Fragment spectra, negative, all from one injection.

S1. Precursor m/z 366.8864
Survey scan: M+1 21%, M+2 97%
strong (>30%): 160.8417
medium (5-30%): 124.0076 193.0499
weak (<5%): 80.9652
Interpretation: Reads as inorganic or metal-containing ion. Estimated probability 0.80. RT 3.4 min. Collision energy 30.

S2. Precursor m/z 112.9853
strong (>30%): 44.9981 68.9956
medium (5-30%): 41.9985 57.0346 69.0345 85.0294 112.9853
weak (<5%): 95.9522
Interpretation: C2F3O2-; most likely C2HF3O2 as [M-H]-. No structure assigned. Much of the strong signal is not assigned to this ion. RT 3.4 min. Collision energy 30.

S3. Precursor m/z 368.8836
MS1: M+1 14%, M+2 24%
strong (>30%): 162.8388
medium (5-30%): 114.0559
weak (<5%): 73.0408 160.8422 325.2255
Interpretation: Reads as inorganic or metal-containing ion. Estimated probability 0.80. RT 3.4 min. Collision energy 30.

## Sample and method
Sample origin: Mus musculus
Mass spectrometer: Thermo Orbitrap Exploris 120
Extract: 80% methanol-water
Material: ileal contents
Treatment: sodium fluoride (gavage)
Strain: C57BL/6J
Dose: 24 mg/kg
Time: 8 weeks
Data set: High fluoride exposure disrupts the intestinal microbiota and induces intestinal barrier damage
